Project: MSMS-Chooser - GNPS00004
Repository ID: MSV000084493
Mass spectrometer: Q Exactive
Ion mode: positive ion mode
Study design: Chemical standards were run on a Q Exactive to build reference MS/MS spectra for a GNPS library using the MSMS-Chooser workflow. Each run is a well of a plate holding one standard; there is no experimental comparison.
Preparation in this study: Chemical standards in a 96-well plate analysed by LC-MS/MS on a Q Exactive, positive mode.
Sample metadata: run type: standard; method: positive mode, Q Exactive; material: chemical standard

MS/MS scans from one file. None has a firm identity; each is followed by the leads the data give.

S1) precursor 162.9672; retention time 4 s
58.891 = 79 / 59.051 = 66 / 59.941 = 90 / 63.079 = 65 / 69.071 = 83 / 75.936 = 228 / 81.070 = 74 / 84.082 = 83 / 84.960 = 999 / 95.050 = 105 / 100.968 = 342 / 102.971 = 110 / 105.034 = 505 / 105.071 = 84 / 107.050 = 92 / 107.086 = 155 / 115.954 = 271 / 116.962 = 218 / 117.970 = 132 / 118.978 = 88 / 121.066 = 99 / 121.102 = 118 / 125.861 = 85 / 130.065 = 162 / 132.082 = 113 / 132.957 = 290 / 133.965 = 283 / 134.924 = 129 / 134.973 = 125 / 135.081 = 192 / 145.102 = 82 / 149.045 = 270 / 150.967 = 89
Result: Reads as inorganic or metal-containing ion. (p = 0.80)

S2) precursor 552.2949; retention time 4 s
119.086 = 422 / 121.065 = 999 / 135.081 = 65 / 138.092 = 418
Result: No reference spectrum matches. Candidate ion formulas, none certain: C32H42NO7+, score 0.83. If C32H42NO7+: main product ions: 138.092 C8H12NO+, 135.081 C9H11O+, 121.065 C8H9O+, 119.086 C9H11+.

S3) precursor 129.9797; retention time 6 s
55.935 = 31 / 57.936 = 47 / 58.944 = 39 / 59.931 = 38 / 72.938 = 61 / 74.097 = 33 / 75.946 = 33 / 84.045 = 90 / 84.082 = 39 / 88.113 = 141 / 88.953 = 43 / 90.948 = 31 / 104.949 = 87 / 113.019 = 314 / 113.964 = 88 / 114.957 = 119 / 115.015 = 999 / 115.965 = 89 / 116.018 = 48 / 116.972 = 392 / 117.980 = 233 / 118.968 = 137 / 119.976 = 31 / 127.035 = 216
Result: Reads as inorganic or metal-containing ion. (p = 0.80)
